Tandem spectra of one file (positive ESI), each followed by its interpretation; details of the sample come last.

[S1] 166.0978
164.1014  3
153.1191  4
148.0888  4
147.0904  5
137.1069  7
136.0849  3
135.0929  6
126.0719  7
125.0873  14
124.0876  100 = C6H10N3+ (loss of C2H2O)
123.0888  5
122.0917  4
122.0601  3
121.0793  3
110.0618  4
108.0808  6 = C7H10N+ (loss of CH2N2O)
107.0592  16
106.0647  4
96.0698  4
83.0607  10 = C4H7N2+ (loss of C4H5NO)
80.0489  3
Interpretation: Likely formula C8H11N3O ([M+H]+, ion C8H12N3O+). A better scan would help confirm this. Retention 12.1 min.

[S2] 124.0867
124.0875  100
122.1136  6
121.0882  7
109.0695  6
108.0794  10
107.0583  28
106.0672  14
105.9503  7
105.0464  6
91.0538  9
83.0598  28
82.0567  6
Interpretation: Ion formula C6H10N3+; adduct and structure open. A better scan would help confirm this. Retention 12.2 min.

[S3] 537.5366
537.5287  3
398.0547  2
355.2142  2
310.3060  4
300.3069  3
299.3059  18 = C18H39N2O+
283.2826  22
282.2797  100 = C18H36NO+
281.2930  8
271.2685  2
254.2503  6
198.0010  2
195.0459  2
183.0463  3
135.9727  2
133.9761  2
111.1201  3
Interpretation: [M+H]+ of C34H68N2O2; a weak lead is N-[2-(hexadecanoylamino)ethyl]hexadecanamide, CCCCCCCCCCCCCCCC(=O)NCCNC(=O)CCCCCCCCCCCCCCC or something close to it. A better scan would help confirm this. Retention 11.2 min.
Structure candidates for C34H68N2O2 [M+H]+, most likely first: N-[2-(hexadecanoylamino)ethyl]hexadecanamide, CCCCCCCCCCCCCCCC(=O)NCCNC(=O)CCCCCCCCCCCCCCC: 69%; something else: 31%

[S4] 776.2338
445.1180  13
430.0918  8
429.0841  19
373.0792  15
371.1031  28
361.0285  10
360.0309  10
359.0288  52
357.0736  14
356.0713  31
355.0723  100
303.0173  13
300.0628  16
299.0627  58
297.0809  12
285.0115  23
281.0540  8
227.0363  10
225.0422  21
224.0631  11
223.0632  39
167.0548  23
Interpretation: Likely siloxane background ion. Retention 10.0 min.

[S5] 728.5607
726.9968  5
707.4445  5
705.4738  11
681.4602  4
592.4227  5
591.3753  5
589.5499  6
538.3337  6
476.3014  5
475.3026  18
459.2764  4
417.2421  6 = C21H38O6P+
393.3115  5 = C21H46O4P+
392.2871  11
339.2926  12 = C24H37N+•
338.2788  9
337.2738  50 = C21H37O3+
266.2793  5
184.0727  100 = C5H15NO4P+
147.1163  7 = C11H15+
113.0602  5 = C6H9O2+
98.0352  5
Interpretation: Tentative composition C41H79NO7P+. Retention 9.6 min.

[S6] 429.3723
429.3729  7 = C29H49O2+ (precursor)
303.2259  6
275.2010  5 = C18H27O2+ (loss of C11H22)
233.1527  6 = C15H21O2+ (loss of C14H28)
219.1414  13
205.1202  26
201.1249  6
191.1087  24
187.1078  9
178.0938  6
177.1290  9
177.0914  14 = C11H13O2+
175.1115  9 = C12H15O+
166.0939  14
165.0909  100 = C10H13O2+
163.1179  5
159.1176  6 = C12H15+
149.0968  13 = C10H13O+
138.0968  5
137.0993  5
121.1022  6 = C9H13+
95.0839  8
Interpretation: Ion formula C29H49O2+; adduct and structure open. A better scan would help confirm this. Retention 10.6 min.

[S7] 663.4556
663.4476  15 = C42H64O4P+ (precursor)
621.4336  5
608.3918  5
607.4459  5
607.3956  33
564.3822  6
553.3257  5
552.3372  14 = C34H49O4P+•
551.3280  62 = C34H48O4P+ (loss of C8H16)
496.2704  10
495.2668  100 = C30H40O4P+ (loss of C12H24)
440.2081  7
439.2035  27 = C26H32O4P+
383.1421  6 = C22H24O4P+
367.2645  5
292.2332  5
291.2242  4
247.2069  11 = C17H27O+
233.1774  7
177.1164  6
157.1184  4
97.0675  6
Interpretation: Likely Tris(2,4-di-tert-butylphenyl)phosphate, CC(C)(C)c1ccc(OP(=O)(Oc2ccc(C(C)(C)C)cc2C(C)(C)C)Oc2ccc(C(C)(C)C)cc2C(C)(C)C)c(C(C)(C)C)c1 (C42H63O4P, [M+H]+). Likely class: Organic phosphoric acids and derivatives. Retention 11.1 min.
Structure candidates for C42H63O4P [M+H]+, most likely first: Tris(2,4-di-tert-butylphenyl)phosphate, CC(C)(C)c1ccc(OP(=O)(Oc2ccc(C(C)(C)C)cc2C(C)(C)C)Oc2ccc(C(C)(C)C)cc2C(C)(C)C)c(C(C)(C)C)c1: 80%; something else: 20%

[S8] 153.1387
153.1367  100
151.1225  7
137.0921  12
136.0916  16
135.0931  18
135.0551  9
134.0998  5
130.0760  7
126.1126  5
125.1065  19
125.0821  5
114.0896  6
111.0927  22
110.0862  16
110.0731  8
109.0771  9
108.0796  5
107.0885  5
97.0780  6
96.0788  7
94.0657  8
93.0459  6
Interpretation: Mass differences fit C2H4 to 125.1065, C3H6 to 111.0927, C3H9N to 94.0657. Fragments with one fitting formula: 151.1225 C9H15N2+, 125.1065 C7H13N2+, 94.0657 C6H8N+. No formula scored well. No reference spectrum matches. Retention 12.2 min.

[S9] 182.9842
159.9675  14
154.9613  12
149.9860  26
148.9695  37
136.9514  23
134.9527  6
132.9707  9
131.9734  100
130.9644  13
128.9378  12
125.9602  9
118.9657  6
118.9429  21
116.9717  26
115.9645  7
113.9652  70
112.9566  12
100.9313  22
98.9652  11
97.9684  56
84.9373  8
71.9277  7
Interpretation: Likely inorganic or metal-containing ion. Retention 12.5 min.

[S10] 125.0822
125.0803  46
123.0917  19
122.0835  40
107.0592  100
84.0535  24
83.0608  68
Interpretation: Tentative composition C5H9N4+. The call may need more than this one scan. Retention 12.2 min.

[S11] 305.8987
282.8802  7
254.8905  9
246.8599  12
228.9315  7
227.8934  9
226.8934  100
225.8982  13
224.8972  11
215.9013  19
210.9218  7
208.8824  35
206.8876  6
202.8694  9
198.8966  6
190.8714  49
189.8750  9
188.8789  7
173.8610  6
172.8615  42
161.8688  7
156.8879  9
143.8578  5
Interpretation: Likely inorganic or metal-containing ion. Retention 12.3 min.

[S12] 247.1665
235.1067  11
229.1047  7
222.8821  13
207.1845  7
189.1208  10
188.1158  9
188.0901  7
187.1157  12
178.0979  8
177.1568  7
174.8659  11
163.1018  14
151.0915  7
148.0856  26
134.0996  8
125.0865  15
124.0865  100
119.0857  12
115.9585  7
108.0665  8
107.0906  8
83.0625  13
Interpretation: Tentative composition C12H19N6+. Retention 12.2 min.

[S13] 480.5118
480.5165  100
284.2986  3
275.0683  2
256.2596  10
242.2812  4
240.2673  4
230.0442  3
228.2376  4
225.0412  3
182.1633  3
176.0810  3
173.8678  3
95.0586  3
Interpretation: Tentative composition C32H66NO+. A better scan would help confirm this. Retention 9.7 min.

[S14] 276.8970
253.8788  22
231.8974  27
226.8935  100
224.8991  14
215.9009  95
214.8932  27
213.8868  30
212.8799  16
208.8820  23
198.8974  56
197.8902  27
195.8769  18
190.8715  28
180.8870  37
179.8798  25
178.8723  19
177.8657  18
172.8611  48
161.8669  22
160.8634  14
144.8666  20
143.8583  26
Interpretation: Likely inorganic or metal-containing ion. Retention 12.4 min.

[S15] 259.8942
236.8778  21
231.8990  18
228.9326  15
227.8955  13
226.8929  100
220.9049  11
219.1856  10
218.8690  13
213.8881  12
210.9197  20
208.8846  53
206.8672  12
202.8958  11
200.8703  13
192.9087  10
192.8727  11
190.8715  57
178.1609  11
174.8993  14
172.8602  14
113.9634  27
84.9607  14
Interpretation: Likely inorganic or metal-containing ion. Retention 12.2 min.

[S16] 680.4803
664.4612  12
663.4561  28 = C42H64O4P+ (loss of NH3)
609.3998  3
608.3936  26
607.3936  48 = C38H56O4P+ (loss of C4H11N)
564.3534  2
553.3354  5
552.3268  26
551.3293  82 = C34H48O4P+ (loss of C8H19N)
497.2594  3
496.2696  27
495.3855  2
495.2648  100 = C30H40O4P+ (loss of C12H27N)
441.2143  4
440.2116  11 = C26H33O4P+•
439.2021  22 = C26H32O4P+
383.1375  5
363.1754  3
327.0801  4
309.2987  2
292.1358  3
219.0382  2
Interpretation: Likely Tris(2,4-di-tert-butylphenyl)phosphate, CC(C)(C)c1ccc(OP(=O)(Oc2ccc(C(C)(C)C)cc2C(C)(C)C)Oc2ccc(C(C)(C)C)cc2C(C)(C)C)c(C(C)(C)C)c1 (C42H63O4P, [M+NH4]+). Retention 11.1 min.
Structure candidates for C42H63O4P [M+NH4]+, most likely first: Tris(2,4-di-tert-butylphenyl)phosphate, CC(C)(C)c1ccc(OP(=O)(Oc2ccc(C(C)(C)C)cc2C(C)(C)C)Oc2ccc(C(C)(C)C)cc2C(C)(C)C)c(C(C)(C)C)c1: 85%; something else: 15%

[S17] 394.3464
394.3473  100 = C28H44N+ (precursor)
376.1425  1
324.2576  1
323.2587  5
322.2536  12 = C23H32N+ (loss of C5H12)
293.2156  1
282.2351  1
251.1612  1
250.1757  1
239.1257  1
236.1361  1
229.1923  1
226.0405  1
188.0813  1
184.0739  1
170.0949  1
134.1397  1
134.0964  15 = C9H12N+
92.9458  1
Interpretation: [M+H]+ of C28H43N; probably DODPA, CC(C)(C)CC(C)(C)c1ccc(Nc2ccc(C(C)(C)CC(C)(C)C)cc2)cc1 or a near isomer. Likely class: Benzene and substituted derivatives. A better scan would help confirm this. Retention 9.9 min.
Structure candidates for C28H43N [M+H]+, most likely first: DODPA, CC(C)(C)CC(C)(C)c1ccc(Nc2ccc(C(C)(C)CC(C)(C)C)cc2)cc1: 43%; CCCCCC(C)(C)c1ccc(Nc2ccc(C(C)(C)CCCCC)cc2)cc1: 12%; CCC(C)(C)C(C)(C)c1ccc(Nc2ccc(C(C)(C)C(C)(C)CC)cc2)cc1: 4%; CCCC(C)C(C)(C)c1ccc(Nc2ccc(C(C)(C)C(C)CCC)cc2)cc1: 3%; something else: 38%

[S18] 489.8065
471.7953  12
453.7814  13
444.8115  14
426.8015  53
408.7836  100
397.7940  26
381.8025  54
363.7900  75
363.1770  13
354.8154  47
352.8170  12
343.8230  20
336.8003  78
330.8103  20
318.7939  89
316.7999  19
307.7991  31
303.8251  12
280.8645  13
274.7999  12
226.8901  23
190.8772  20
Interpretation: Likely inorganic or metal-containing ion. Retention 12.1 min.

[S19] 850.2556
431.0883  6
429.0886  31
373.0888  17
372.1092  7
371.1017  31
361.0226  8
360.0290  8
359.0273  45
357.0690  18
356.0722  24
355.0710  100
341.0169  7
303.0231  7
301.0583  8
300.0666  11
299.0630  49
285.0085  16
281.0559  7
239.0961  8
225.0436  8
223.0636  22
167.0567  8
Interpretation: Likely siloxane background ion. Retention 10.4 min.

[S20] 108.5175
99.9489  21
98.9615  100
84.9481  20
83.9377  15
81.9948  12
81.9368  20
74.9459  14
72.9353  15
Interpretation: Likely inorganic or metal-containing ion. Retention 12.2 min.

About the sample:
Organism: Homo sapiens
Acquired on: maXis
This injection: extract: methanol-water (4:1); material: breast milk; method: positive ESI, C18 RP-UPLC, maXis Impact, 5 uL injection; clinical group: healthy
Tags: breast milk, GNPS, SEED CMI
